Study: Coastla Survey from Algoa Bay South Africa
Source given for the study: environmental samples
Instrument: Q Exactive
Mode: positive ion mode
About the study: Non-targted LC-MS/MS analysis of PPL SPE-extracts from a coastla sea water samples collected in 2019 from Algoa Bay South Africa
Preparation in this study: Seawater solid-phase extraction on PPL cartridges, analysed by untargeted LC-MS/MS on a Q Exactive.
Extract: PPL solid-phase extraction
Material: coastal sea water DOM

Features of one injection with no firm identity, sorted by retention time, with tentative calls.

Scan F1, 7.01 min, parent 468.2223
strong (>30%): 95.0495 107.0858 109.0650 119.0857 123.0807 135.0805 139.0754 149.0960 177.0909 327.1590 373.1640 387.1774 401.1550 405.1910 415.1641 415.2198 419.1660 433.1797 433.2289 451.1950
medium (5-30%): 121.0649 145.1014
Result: The ion is C23H34NO9+. Estimated probability 0.99.
Peaks: 451.1950 C23H31O9+ (loss of NH3) | 415.2198 C20H33NO8+• | 405.1910 C22H29O7+ (loss of CH5NO2) | 373.1640 C21H25O6+ (loss of C2H9NO3) | 327.1590 C20H23O4+ (loss of C3H11NO5) | 177.0909 C11H13O2+ | 139.0754 C8H11O2+ | 121.0649 C8H9O+ | 119.0857 C9H11+ | 109.0650 C7H9O+ | 107.0858 C8H11+ | 95.0495 C6H7O+

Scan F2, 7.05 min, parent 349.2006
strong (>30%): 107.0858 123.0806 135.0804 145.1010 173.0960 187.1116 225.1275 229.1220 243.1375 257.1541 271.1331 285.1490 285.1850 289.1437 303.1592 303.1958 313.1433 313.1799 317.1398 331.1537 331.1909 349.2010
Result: Likely formula C20H28O5 ([M+H]+, ion C20H29O5+). Estimated probability 0.83.
Peaks: 349.2010 C20H29O5+ (precursor) | 331.1909 C20H27O4+ (loss of H2O) | 313.1799 C20H25O3+ (loss of 2 H2O) | 303.1958 C19H27O3+ (loss of CH2O2) | 303.1592 C18H23O4+ (loss of C2H6O) | 289.1437 C17H21O4+ (loss of C3H8O) | 285.1850 C19H25O2+ (loss of CH2O2 + H2O) | 285.1490 C18H21O3+ (loss of C2H8O2) | 271.1331 C17H19O3+ (loss of C3H10O2) | 257.1541 C17H21O2+ (loss of C3H8O3) | 243.1375 C16H19O2+ (loss of C4H10O3) | 229.1220 C15H17O2+ (loss of C5H12O3) | 107.0858 C8H11+

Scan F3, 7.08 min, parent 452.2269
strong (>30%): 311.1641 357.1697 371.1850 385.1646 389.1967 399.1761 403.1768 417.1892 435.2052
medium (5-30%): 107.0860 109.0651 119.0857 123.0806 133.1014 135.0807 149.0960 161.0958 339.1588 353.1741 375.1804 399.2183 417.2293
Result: Likely formula C23H30O8 ([M+NH4]+, ion C23H34NO8+). Estimated probability 0.96.
Peaks: 389.1967 C22H29O6+ (loss of CH5NO2) | 385.1646 C22H25O6+ (loss of CH9NO2) | 375.1804 C21H27O6+ (loss of C2H7NO2) | 371.1850 C22H27O5+ (loss of CH7NO3) | 357.1697 C21H25O5+ (loss of C2H9NO3) | 353.1741 C22H25O4+ (loss of CH9NO4) | 339.1588 C21H23O4+ (loss of C2H11NO4) | 311.1641 C20H23O3+ (loss of C3H11NO5) | 119.0857 C9H11+ | 109.0651 C7H9O+ | 107.0860 C8H11+

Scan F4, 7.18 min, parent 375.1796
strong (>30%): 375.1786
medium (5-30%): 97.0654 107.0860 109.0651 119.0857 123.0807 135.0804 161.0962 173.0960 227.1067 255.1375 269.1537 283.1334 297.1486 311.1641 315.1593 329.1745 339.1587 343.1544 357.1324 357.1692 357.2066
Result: The ion is C21H27O6+. A better scan would help confirm this. Estimated probability 0.98.
Peaks: 375.1786 C21H27O6+ (precursor) | 357.1692 C21H25O5+ (loss of H2O) | 343.1544 C20H23O5+ (loss of CH4O) | 339.1587 C21H23O4+ (loss of 2 H2O) | 329.1745 C20H25O4+ (loss of CH2O2) | 315.1593 C19H23O4+ (loss of C2H4O2) | 311.1641 C20H23O3+ (loss of CH2O2 + H2O) | 297.1486 C19H21O3+ (loss of C2H6O3) | 283.1334 C18H19O3+ (loss of C3H8O3) | 269.1537 C18H21O2+ (loss of C3H6O4) | 255.1375 C17H19O2+ (loss of C4H8O4) | 227.1067 C15H15O2+ (loss of C6H12O4) | 119.0857 C9H11+ | 109.0651 C7H9O+ | 107.0860 C8H11+ | 97.0654 C6H9O+

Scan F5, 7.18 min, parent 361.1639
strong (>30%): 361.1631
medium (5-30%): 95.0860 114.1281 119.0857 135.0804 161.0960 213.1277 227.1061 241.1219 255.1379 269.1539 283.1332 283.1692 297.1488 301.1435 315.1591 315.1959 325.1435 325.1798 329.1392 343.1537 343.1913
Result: Likely formula C20H24O6 ([M+H]+, ion C20H25O6+). Estimated probability 0.76.
Peaks: 361.1631 C20H25O6+ (precursor) | 343.1537 C20H23O5+ (loss of H2O) | 329.1392 C19H21O5+ (loss of CH4O) | 325.1435 C20H21O4+ (loss of 2 H2O) | 315.1591 C19H23O4+ (loss of CH2O2) | 301.1435 C18H21O4+ (loss of C2H4O2) | 297.1488 C19H21O3+ (loss of CH2O2 + H2O) | 283.1692 C19H23O2+ (loss of CH2O4) | 283.1332 C18H19O3+ (loss of C2H6O3) | 269.1539 C18H21O2+ (loss of C2H4O4) | 255.1379 C17H19O2+ (loss of C3H6O4) | 241.1219 C16H17O2+ (loss of C4H8O4) | 227.1061 C15H15O2+ (loss of C5H10O4) | 213.1277 C15H17O+ (loss of C5H8O5) | 119.0857 C9H11+ | 95.0860 C7H11+

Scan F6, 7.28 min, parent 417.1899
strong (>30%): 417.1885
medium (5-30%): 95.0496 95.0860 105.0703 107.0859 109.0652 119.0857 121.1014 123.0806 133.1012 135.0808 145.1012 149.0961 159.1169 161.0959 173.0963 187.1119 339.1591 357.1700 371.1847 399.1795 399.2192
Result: Likely formula C23H28O7 ([M+H]+, ion C23H29O7+). Estimated probability 0.83.
Possible structures for C23H28O7 [M+H]+ (probability): 0.41 COC1=C(C)C2CC(=O)OC3CC4C(C)C=C(OC(C)=O)C(=O)C4(C)C(C1=O)C32C | 0.59 none of these
Peaks: 417.1885 C23H29O7+ (precursor) | 399.1795 C23H27O6+ (loss of H2O) | 371.1847 C22H27O5+ (loss of CH2O2) | 357.1700 C21H25O5+ (loss of C2H4O2) | 339.1591 C21H23O4+ (loss of C2H6O3) | 119.0857 C9H11+ | 109.0652 C7H9O+ | 107.0859 C8H11+ | 105.0703 C8H9+ | 95.0860 C7H11+ | 95.0496 C6H7O+

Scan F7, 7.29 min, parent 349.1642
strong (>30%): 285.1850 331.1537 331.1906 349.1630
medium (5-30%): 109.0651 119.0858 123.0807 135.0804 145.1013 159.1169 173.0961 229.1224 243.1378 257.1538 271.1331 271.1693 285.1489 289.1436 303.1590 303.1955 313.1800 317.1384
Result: Likely formula C19H24O6 ([M+H]+, ion C19H25O6+). Estimated probability 0.86.
Peaks: 349.1630 C19H25O6+ (precursor) | 331.1537 C19H23O5+ (loss of H2O) | 317.1384 C18H21O5+ (loss of CH4O) | 303.1590 C18H23O4+ (loss of CH2O2) | 289.1436 C17H21O4+ (loss of C2H4O2) | 285.1489 C18H21O3+ (loss of CH2O2 + H2O) | 271.1693 C18H23O2+ (loss of CH2O4) | 271.1331 C17H19O3+ (loss of C2H6O3) | 257.1538 C17H21O2+ (loss of C2H4O4) | 243.1378 C16H19O2+ (loss of C3H6O4) | 229.1224 C15H17O2+ (loss of C4H8O4) | 119.0858 C9H11+ | 109.0651 C7H9O+

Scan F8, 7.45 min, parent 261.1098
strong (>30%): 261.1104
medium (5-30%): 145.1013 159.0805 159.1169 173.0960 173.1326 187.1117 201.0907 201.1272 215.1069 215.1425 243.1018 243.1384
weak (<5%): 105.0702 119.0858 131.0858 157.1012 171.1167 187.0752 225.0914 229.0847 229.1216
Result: Ion formula probably C13H18NaO4+. Estimated probability 0.77.
Peaks: 261.1104 C13H18NaO4+ (precursor) | 201.0907 C13H13O2+ (loss of H5NaO2) | 187.0752 C12H11O2+ (loss of CH7NaO2) | 159.0805 C11H11O+ (loss of C2H7NaO3) | 131.0858 C10H11+ (loss of C3H7NaO4) | 119.0858 C9H11+ (loss of C4H7NaO4) | 105.0702 C8H9+ (loss of C5H9NaO4)

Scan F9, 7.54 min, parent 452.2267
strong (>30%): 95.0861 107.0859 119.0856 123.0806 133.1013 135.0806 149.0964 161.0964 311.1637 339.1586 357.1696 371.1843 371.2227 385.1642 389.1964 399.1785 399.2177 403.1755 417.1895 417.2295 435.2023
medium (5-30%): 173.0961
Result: Likely formula C23H30O8 ([M+NH4]+, ion C23H34NO8+). Estimated probability 0.97.
Peaks: 435.2023 C23H31O8+ (loss of NH3) | 403.1755 C22H27O7+ (loss of CH7NO) | 389.1964 C22H29O6+ (loss of CH5NO2) | 385.1642 C22H25O6+ (loss of CH9NO2) | 371.1843 C22H27O5+ (loss of CH7NO3) | 357.1696 C21H25O5+ (loss of C2H9NO3) | 339.1586 C21H23O4+ (loss of C2H11NO4) | 311.1637 C20H23O3+ (loss of C3H11NO5) | 119.0856 C9H11+ | 107.0859 C8H11+ | 95.0861 C7H11+

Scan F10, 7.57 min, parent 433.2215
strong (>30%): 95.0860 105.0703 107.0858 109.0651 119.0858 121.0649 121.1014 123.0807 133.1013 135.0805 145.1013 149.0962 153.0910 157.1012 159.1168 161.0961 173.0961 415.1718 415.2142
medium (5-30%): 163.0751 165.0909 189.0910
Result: Likely formula C24H32O7 ([M+H]+, ion C24H33O7+). Estimated probability 0.83.
Possible structures for C24H32O7 [M+H]+ (probability): 0.21 Atranone I, CC1=CCC2C(C(C)C)=C(O)C(=O)OC2(C)CCC(C)=C2OC(=O)C3C2C1OC3(C)O | 0.06 Atranone F, CC(=O)OC1C(C)=CCC2C(C(C)C)=CC(=O)OC2(C)CCC(C)=C2OC(=O)CC21O | 0.73 none of these
Peaks: 189.0910 C12H13O2+ | 165.0909 C10H13O2+ | 163.0751 C10H11O2+ | 153.0910 C9H13O2+ | 121.0649 C8H9O+ | 119.0858 C9H11+ | 109.0651 C7H9O+ | 107.0858 C8H11+ | 105.0703 C8H9+ | 95.0860 C7H11+

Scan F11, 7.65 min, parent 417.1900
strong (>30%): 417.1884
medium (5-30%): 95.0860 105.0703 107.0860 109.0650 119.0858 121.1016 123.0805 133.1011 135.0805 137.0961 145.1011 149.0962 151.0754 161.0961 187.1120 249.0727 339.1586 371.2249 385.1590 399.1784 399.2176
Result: Ion formula probably C23H29O7+. Estimated probability 0.88.
Peaks: 417.1884 C23H29O7+ (precursor) | 339.1586 C21H23O4+ (loss of C2H6O3) | 151.0754 C9H11O2+ | 137.0961 C9H13O+ | 119.0858 C9H11+ | 109.0650 C7H9O+ | 107.0860 C8H11+ | 105.0703 C8H9+ | 95.0860 C7H11+

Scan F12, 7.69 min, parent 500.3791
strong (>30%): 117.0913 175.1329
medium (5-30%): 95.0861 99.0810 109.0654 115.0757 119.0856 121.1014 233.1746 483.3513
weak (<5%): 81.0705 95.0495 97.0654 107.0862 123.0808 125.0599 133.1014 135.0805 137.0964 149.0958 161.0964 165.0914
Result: Likely PPG (8), CC(O)COC(C)COC(C)COC(C)COC(C)COC(C)COC(C)COC(C)CO (C24H50O9, [M+NH4]+). Class: Organooxygen compounds. Estimated probability 0.71.
Possible structures for C24H50O9 [M+NH4]+ (probability): 0.71 PPG (8), CC(O)COC(C)COC(C)COC(C)COC(C)COC(C)COC(C)COC(C)CO | 0.05 OCCCOCCCOCCCOCCCOCCCOCCCOCCCOCCCO | 0.04 CC(O)COC(C)COC(C)COC(C)COCC(C)OCC(C)OCC(C)OCC(C)O | 0.20 none of these
Peaks: 233.1746 C12H25O4+ | 175.1329 C9H19O3+ | 165.0914 C10H13O2+ | 137.0964 C9H13O+ | 125.0599 C7H9O2+ | 119.0856 C9H11+ | 117.0913 C6H13O2+ | 115.0757 C6H11O2+ | 109.0654 C7H9O+ | 107.0862 C8H11+ | 99.0810 C6H11O+ | 97.0654 C6H9O+ | 95.0861 C7H11+ | 95.0495 C6H7O+ | 81.0705 C6H9+

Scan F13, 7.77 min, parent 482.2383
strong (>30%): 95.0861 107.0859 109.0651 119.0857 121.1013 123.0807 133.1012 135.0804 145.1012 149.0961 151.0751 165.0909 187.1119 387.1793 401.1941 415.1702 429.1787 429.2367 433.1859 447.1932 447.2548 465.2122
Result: The ion is C24H36NO9+. Estimated probability 0.98.
Peaks: 465.2122 C24H33O9+ (loss of NH3) | 433.1859 C23H29O8+ (loss of CH7NO) | 429.2367 C21H35NO8+• | 387.1793 C22H27O6+ (loss of C2H9NO3) | 165.0909 C10H13O2+ | 151.0751 C9H11O2+ | 119.0857 C9H11+ | 109.0651 C7H9O+ | 107.0859 C8H11+ | 95.0861 C7H11+

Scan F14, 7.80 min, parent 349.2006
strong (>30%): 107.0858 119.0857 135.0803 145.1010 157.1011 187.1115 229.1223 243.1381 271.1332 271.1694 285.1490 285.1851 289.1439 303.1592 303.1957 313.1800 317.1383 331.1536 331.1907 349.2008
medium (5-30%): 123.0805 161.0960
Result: Likely formula C20H28O5 ([M+H]+, ion C20H29O5+). Estimated probability 0.83.
Possible structures for C20H28O5 [M+H]+ (probability): 0.06 CC(C)C12C=C3C(O)CC4C5(C)CCC(OC5=O)C4(C)C3(CC1)OO2 | 0.06 Tricholomalide A, C=C1COC2C3C(=O)CC(C(C)C)C3(C)CC3OC(=O)CC3(C)C12O | 0.88 none of these
Peaks: 349.2008 C20H29O5+ (precursor) | 331.1907 C20H27O4+ (loss of H2O) | 313.1800 C20H25O3+ (loss of 2 H2O) | 303.1957 C19H27O3+ (loss of CH2O2) | 303.1592 C18H23O4+ (loss of C2H6O) | 289.1439 C17H21O4+ (loss of C3H8O) | 285.1851 C19H25O2+ (loss of CH2O2 + H2O) | 285.1490 C18H21O3+ (loss of C2H8O2) | 271.1694 C18H23O2+ (loss of C2H6O3) | 271.1332 C17H19O3+ (loss of C3H10O2) | 243.1381 C16H19O2+ (loss of C4H10O3) | 229.1223 C15H17O2+ (loss of C5H12O3) | 119.0857 C9H11+ | 107.0858 C8H11+

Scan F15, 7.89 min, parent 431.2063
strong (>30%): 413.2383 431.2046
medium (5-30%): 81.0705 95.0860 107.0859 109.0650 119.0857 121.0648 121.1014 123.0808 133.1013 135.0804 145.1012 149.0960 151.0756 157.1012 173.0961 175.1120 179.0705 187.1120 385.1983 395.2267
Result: The ion is C24H31O7+. Estimated probability 0.99.
Peaks: 431.2046 C24H31O7+ (precursor) | 179.0705 C10H11O3+ | 151.0756 C9H11O2+ | 121.0648 C8H9O+ | 119.0857 C9H11+ | 109.0650 C7H9O+ | 107.0859 C8H11+ | 95.0860 C7H11+ | 81.0705 C6H9+
